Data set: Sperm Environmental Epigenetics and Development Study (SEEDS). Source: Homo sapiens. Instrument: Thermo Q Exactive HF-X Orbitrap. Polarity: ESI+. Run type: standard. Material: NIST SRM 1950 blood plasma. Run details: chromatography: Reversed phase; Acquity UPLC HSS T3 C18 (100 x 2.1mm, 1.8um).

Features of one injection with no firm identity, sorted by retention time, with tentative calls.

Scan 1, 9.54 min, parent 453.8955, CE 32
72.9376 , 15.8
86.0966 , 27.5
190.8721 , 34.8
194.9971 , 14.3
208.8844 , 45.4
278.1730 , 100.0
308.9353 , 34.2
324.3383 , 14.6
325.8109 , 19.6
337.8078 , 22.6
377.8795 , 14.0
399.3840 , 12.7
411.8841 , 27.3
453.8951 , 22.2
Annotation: Likely inorganic or metal-containing ion. A better scan would help confirm this. Confidence 0.78.

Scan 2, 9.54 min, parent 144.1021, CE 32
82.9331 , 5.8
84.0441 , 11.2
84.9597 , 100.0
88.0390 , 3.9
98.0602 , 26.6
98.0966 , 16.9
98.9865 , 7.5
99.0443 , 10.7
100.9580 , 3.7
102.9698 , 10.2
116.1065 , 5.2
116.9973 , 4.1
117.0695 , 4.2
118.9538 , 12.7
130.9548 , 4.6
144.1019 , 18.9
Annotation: Ion formula C7H14NO2+; adduct and structure open. Some main peaks are unassigned, so the spectrum may be mixed. The spectrum may be mixed.

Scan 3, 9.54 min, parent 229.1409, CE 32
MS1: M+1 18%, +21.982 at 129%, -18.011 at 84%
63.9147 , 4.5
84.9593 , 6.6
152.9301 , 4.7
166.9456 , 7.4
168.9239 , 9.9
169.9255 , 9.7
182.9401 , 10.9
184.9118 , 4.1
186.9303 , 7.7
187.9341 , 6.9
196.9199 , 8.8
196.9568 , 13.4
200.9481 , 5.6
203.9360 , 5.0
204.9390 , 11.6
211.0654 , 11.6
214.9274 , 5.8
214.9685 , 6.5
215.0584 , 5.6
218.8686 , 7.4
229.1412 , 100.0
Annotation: Likely inorganic or metal-containing ion. Confidence 0.80.
